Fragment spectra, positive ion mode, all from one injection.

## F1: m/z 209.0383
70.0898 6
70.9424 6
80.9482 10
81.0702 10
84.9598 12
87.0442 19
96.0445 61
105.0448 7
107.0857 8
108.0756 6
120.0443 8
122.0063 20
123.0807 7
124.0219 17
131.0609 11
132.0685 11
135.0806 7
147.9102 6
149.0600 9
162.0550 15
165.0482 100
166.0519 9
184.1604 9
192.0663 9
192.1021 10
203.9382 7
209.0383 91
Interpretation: Losses from the precursor: CO2 to 165.0482. Formula candidates: C9H9N2O2S+ (68% of fragment height). Under C9H9N2O2S+: assigned ions: 165.0482 C8H9N2S+, 162.0550 C9H8NO2+, 149.0600 C9H9O2+, 131.0609 C8H7N2+, 124.0219 C6H6NS+, 122.0063 C6H4NS+, 120.0443 C7H6NO+, 105.0448 C6H5N2+, 96.0445 C5H6NO+, 81.0702 C6H9+. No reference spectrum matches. tR 1.4 min.

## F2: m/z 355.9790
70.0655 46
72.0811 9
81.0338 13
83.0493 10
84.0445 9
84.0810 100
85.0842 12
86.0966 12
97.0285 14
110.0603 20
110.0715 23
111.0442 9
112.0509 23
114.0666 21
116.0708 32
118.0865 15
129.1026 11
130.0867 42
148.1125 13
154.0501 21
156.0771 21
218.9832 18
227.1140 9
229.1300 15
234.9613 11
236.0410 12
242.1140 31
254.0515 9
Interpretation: Small ions: 154.0501 C7H8NO3+, 148.1125 C10H14N+, 130.0867 C6H12NO2+, 129.1026 C6H13N2O+, 118.0865 C5H12NO2+, 116.0708 C5H10NO2+, 114.0666 C4H8N3O+, 112.0509 C4H6N3O+, 111.0442 C6H7O2+, 110.0715 C5H8N3+, 110.0603 C6H8NO+, 97.0285 C5H5O2+, 86.0966 C5H12N+, 84.0810 C5H10N+, 84.0445 C4H6NO+, 83.0493 C5H7O+, 81.0338 C5H5O+, 72.0811 C4H10N+, 70.0655 C4H8N+. No confident formula. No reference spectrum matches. tR 0.2 min.

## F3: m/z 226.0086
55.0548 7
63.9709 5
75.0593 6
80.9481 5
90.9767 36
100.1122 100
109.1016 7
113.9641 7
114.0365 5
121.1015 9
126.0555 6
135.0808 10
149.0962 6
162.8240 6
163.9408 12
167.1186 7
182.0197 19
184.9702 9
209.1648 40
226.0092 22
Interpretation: Losses from the precursor: CO2 to 182.0197. No confident formula. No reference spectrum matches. tR 1.5 min.

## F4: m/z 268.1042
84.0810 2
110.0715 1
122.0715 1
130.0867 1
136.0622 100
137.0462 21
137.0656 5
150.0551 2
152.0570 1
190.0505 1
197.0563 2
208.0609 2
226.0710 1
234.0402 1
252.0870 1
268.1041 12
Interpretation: [M+H]+ of C10H13N5O4, probably Adenosine, Nc1ncnc2c1ncn2C1OC(CO)C(O)C1O. Class: Purine nucleosides. tR 0.3 min.
Peaks:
- 136.0622 = C5H6N5+ protonated adenine
- 137.0462 = C5H5N4O+ loss of C5H9NO3
- 268.1041 = precursor
Candidates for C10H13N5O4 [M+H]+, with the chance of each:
- Adenosine, Nc1ncnc2c1ncn2C1OC(CO)C(O)C1O, p=0.71
- none of these, p=0.29

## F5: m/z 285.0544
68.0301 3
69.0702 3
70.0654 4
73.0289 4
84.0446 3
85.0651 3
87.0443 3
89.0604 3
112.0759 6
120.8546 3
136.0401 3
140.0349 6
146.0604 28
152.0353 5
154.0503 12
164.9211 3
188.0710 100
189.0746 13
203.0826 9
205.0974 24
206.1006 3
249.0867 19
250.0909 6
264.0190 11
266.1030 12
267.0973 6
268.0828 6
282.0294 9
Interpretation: Tentatively 3-(1H-indol-3-yl)-2-(sulfoamino)propanoic acid, O=C(O)C(Cc1c[nH]c2ccccc12)NS(=O)(=O)O (C11H12N2O5S, [M+H]+). A better scan would help confirm this. tR 0.8 min.
Peaks:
- 73.0289 = C3H5O2+
- 112.0759 = C6H10NO+ loss of C5H3NO4S
- 140.0349 = C6H6NO3+ loss of C5H7NO2S
- 146.0604 = C9H8NO+ loss of C2H5NO4S
- 152.0353 = C7H6NO3+ loss of C4H7NO2S
- 154.0503 = C7H8NO3+ loss of C4H5NO2S
- 188.0710 = C11H10NO2+ loss of H3NO3S
- 203.0826 = C11H11N2O2+ loss of H2O3S
- 205.0974 = C11H13N2O2+ loss of SO3
Candidates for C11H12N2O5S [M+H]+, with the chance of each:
- 3-(1H-indol-3-yl)-2-(sulfoamino)propanoic acid, O=C(O)C(Cc1c[nH]c2ccccc12)NS(=O)(=O)O, p=0.65
- none of these, p=0.35

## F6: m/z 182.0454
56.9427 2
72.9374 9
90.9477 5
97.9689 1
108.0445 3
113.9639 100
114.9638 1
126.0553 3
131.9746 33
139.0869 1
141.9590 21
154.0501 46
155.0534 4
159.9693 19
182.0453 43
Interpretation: Tentative composition C8H8NO4+. Much of the strong signal is not assigned to this ion. tR 0.6 min.

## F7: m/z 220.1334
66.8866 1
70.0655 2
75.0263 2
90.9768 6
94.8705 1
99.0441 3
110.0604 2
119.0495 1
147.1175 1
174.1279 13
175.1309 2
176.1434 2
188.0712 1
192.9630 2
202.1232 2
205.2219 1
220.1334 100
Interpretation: Tentatively Pethidinic acid, CN1CCC(C(=O)O)(c2ccccc2)CC1 (C13H17NO2, [M+H]+). tR 1.1 min.
Peaks:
- 70.0655 = C4H8N+ loss of C9H10O2
- 99.0441 = C5H7O2+ loss of C8H11N
- 110.0604 = C6H8NO+ loss of C7H10O
- 119.0495 = C8H7O+ loss of C5H11NO
- 147.1175 = C11H15+ loss of C2H3NO2
- 174.1279 = C12H16N+ loss of CH2O2
- 176.1434 = C12H18N+ loss of CO2
- 202.1232 = C13H16NO+ loss of H2O
- 220.1334 = precursor
Candidates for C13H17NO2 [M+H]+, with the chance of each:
- Pethidinic acid, CN1CCC(C(=O)O)(c2ccccc2)CC1, p=0.59
- 3-methyl-4-phenylpiperidine-4-carboxylic acid, CC1CNCCC1(C(=O)O)c1ccccc1, p=0.04
- 1-(pyridin-2-ylmethyl)cyclohexane-1-carboxylic acid, O=C(O)C1(Cc2ccccn2)CCCCC1, p=0.03
- none of these, p=0.34

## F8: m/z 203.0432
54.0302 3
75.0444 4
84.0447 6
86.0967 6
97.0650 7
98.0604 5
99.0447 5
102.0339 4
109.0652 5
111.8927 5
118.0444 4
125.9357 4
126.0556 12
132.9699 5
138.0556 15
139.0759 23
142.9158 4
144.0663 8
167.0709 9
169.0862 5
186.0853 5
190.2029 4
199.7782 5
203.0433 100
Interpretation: The ion is C8H8N2NaO3+. This ion alone may not settle the call. tR 2.0 min.

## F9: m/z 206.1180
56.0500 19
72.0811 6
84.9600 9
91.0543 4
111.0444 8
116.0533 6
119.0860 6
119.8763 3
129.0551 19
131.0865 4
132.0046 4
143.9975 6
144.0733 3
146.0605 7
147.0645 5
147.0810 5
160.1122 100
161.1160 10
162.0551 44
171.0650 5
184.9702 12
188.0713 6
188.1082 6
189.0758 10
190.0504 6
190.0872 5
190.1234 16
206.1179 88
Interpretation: Likely formula C12H15NO2 ([M+H]+, ion C12H16NO2+). tR 1.1 min.
Peaks:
- 56.0500 = C3H6N+ loss of C9H10O2
- 72.0811 = C4H10N+ loss of C8H6O2
- 111.0444 = C6H7O2+ loss of C6H9N
- 119.0860 = C9H11+ loss of C3H5NO2
- 146.0605 = C9H8NO+ loss of C3H8O
- 147.0810 = C10H11O+ loss of C2H5NO
- 160.1122 = C11H14N+ loss of CH2O2
- 162.0551 = C9H8NO2+ loss of C3H8
- 188.1082 = C12H14NO+ loss of H2O
- 190.0872 = C11H12NO2+ loss of CH4
- 206.1179 = precursor
Candidates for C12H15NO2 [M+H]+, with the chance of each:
- Normeperidinicacid, O=C(O)C1(c2ccccc2)CCNCC1, p=0.38
- none of these, p=0.62

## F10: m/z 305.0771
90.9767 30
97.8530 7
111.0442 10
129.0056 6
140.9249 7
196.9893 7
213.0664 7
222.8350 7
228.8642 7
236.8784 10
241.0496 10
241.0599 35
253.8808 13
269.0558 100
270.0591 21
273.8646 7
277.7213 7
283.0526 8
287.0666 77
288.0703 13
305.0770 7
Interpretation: Losses from the precursor: H2O to 287.0666, 2 H2O to 269.0558. Small ions: 111.0442 C6H7O2+. No confident formula. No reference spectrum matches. tR 0.9 min.

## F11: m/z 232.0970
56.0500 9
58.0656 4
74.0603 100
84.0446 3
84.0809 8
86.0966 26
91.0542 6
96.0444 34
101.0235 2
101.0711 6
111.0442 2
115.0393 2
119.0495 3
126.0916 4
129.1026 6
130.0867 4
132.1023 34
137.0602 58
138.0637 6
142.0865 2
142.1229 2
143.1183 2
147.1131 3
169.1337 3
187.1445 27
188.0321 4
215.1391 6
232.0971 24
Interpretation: Likely formula C13H14NO3 ([M]+, ion C13H14NO3+). tR 0.5 min.
Peaks:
- 56.0500 = C3H6N+ loss of C10H8O3
- 74.0603 = C3H8NO+ loss of C10H6O2
- 84.0809 = C5H10N+ loss of C8H4O3
- 91.0542 = C7H7+ loss of C6H7NO3
- 96.0444 = C5H6NO+ loss of C8H8O2
- 137.0602 = C8H9O2+ loss of C5H5NO
- 232.0971 = precursor
Candidates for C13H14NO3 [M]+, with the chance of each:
- Oc1ccc[n+](CCc2ccc(O)c(O)c2)c1 (in silico), p=0.15
- none of these, p=0.85

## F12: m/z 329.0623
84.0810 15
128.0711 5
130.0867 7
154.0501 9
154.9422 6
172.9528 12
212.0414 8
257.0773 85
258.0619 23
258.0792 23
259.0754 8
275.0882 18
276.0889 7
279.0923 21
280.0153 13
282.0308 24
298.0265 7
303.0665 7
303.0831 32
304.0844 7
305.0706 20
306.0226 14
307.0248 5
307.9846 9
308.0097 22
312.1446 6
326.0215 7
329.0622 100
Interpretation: Small ions: 154.0501 C7H8NO3+, 128.0711 C6H10NO2+, 84.0810 C5H10N+. No confident formula. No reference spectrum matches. tR 0.3 min.

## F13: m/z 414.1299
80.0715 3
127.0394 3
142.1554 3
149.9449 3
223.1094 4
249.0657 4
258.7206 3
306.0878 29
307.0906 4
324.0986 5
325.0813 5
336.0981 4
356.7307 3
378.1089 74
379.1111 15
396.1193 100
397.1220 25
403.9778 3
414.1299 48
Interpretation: Losses from the precursor: H2O to 396.1193, 2 H2O to 378.1089. No confident formula. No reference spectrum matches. tR 0.9 min.

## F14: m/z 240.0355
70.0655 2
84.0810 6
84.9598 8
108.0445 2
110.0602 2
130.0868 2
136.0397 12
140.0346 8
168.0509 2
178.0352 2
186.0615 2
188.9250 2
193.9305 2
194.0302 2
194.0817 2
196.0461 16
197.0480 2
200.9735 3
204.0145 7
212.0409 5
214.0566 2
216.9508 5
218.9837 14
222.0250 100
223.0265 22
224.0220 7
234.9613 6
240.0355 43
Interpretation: Losses from the precursor: H2O to 222.0250, CO2 to 196.0461. Formula candidates: C6H10NO9+ (45% of fragment height). If right, neutral C6H9NO9, [M+H]+. Under C6H10NO9+: main product ions: 222.0250 C6H8NO8+, 212.0409 C5H10NO8+, 204.0145 C6H6NO7+, 196.0461 C5H10NO7+. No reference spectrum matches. tR 0.3 min.

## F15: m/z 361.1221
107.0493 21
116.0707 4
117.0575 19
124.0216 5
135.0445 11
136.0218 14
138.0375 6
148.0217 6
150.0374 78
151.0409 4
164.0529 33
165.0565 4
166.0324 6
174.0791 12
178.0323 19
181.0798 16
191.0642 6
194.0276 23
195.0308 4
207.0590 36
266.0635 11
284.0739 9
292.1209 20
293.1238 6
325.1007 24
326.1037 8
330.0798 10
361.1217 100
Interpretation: Likely formula C18H20N2O4S ([M+H]+, ion C18H21N2O4S+). tR 2.0 min.
Peaks:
- 107.0493 = C7H7O+
- 116.0707 = C5H10NO2+
- 117.0575 = C8H7N+•
- 124.0216 = C6H6NS+
- 135.0445 = C8H7O2+
- 136.0218 = C7H6NS+
- 138.0375 = C7H8NS+
- 148.0217 = C8H6NS+
- 150.0374 = C8H8NS+
- 164.0529 = C9H10NS+ loss of C9H11NO4
- 166.0324 = C8H8NOS+ loss of C10H13NO3
- 174.0791 = C10H10N2O+•
- 178.0323 = C9H8NOS+ loss of C9H13NO3
- 181.0798 = C9H13N2S+ loss of C9H8O4
- 191.0642 = C10H11N2S+ loss of C8H10O4
- 194.0276 = C9H8NO2S+ loss of C9H13NO2
- 207.0590 = C10H11N2OS+ loss of C8H10O3
- 266.0635 = C16H12NOS+ loss of C2H9NO3
- 284.0739 = C16H14NO2S+ loss of C2H7NO2
- 292.1209 = C18H16N2O2+•
- 325.1007 = C18H17N2O2S+ loss of 2 H2O
- 330.0798 = C17H16NO4S+ loss of CH5N
- 361.1217 = precursor

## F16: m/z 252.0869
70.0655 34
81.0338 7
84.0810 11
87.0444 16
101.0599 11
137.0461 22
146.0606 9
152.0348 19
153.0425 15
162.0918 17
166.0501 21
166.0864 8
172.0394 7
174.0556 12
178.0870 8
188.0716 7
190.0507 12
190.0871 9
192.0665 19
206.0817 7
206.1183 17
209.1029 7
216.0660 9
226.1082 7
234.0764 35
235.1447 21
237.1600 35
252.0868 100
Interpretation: Tentative composition C12H14NO5+. tR 0.6 min.
Peaks:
- 70.0655 = C4H8N+ loss of C8H6O5
- 81.0338 = C5H5O+ loss of C7H9NO4
- 84.0810 = C5H10N+ loss of C7H4O5
- 87.0444 = C4H7O2+ loss of C8H7NO3
- 101.0599 = C5H9O2+ loss of C7H5NO3
- 146.0606 = C9H8NO+ loss of C3H6O4
- 152.0348 = C7H6NO3+ loss of C5H8O2
- 153.0425 = C7H7NO3+•
- 162.0918 = C10H12NO+ loss of C2H2O4
- 166.0501 = C8H8NO3+ loss of C4H6O2
- 166.0864 = C9H12NO2+ loss of C3H2O3
- 172.0394 = C10H6NO2+ loss of C2H8O3
- 174.0556 = C10H8NO2+ loss of C2H6O3
- 178.0870 = C10H12NO2+ loss of C2H2O3
- 188.0716 = C11H10NO2+ loss of CH2O2 + H2O
- 190.0507 = C10H8NO3+ loss of C2H6O2
- 190.0871 = C11H12NO2+ loss of CH2O3
- 192.0665 = C10H10NO3+ loss of C2H4O2
- 206.0817 = C11H12NO3+ loss of CH2O2
- 216.0660 = C12H10NO3+ loss of 2 H2O
- 234.0764 = C12H12NO4+ loss of H2O
- 252.0868 = precursor

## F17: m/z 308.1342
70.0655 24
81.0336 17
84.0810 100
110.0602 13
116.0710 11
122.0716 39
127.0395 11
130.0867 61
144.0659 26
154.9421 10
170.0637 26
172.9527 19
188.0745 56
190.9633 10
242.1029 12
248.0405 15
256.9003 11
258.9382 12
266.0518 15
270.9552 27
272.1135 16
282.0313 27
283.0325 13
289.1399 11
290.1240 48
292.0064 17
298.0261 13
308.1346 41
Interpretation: Tentative composition C12H22NO8+. tR 0.3 min.
Peaks:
- 70.0655 = C4H8N+
- 81.0336 = C5H5O+
- 84.0810 = C5H10N+
- 110.0602 = C6H8NO+ loss of C6H14O7
- 116.0710 = C5H10NO2+ loss of C7H12O6
- 127.0395 = C6H7O3+ loss of C6H15NO5
- 130.0867 = C6H12NO2+ loss of C6H10O6
- 144.0659 = C6H10NO3+ loss of C6H12O5
- 242.1029 = C11H16NO5+ loss of CH6O3
- 272.1135 = C12H18NO6+ loss of 2 H2O
- 290.1240 = C12H20NO7+ loss of H2O
- 308.1346 = precursor
Candidates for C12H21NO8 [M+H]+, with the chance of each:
- CC(=O)NC1C(O)CC(O)(C(=O)O)CC1C(O)C(O)CO, p=0.04
- CC1(C(=O)O)CCCN1OC1OC(CO)C(O)C(O)C1O, p=0.03
- CC(OC=O)OCCN(CCOC(C)C(=O)O)CC(=O)O, p=0.03
- none of these, p=0.90

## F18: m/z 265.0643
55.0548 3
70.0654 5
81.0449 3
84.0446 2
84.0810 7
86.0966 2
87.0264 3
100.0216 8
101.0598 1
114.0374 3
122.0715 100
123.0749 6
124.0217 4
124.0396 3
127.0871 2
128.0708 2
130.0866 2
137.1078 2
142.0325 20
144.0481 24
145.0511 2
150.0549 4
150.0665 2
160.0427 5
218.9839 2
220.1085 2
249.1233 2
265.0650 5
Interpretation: Small ions: 84.0810 C5H10N+. No confident formula. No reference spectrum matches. tR 0.4 min.

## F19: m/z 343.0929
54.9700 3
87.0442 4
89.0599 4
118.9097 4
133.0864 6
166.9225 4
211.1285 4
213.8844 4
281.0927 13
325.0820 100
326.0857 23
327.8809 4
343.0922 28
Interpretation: Likely formula C17H14N2O6 ([M+H]+, ion C17H15N2O6+). tR 0.9 min.
Peaks:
- 87.0442 = C4H7O2+
- 281.0927 = C16H13N2O3+ loss of CH2O3
- 325.0820 = C17H13N2O5+ loss of H2O
- 343.0922 = precursor

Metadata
Sample origin: Homo sapiens
Mass spectrometer: Q Exactive
Preparation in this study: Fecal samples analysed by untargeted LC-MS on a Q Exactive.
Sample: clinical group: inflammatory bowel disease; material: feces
Study: IBD Stool Samples Metabolomics
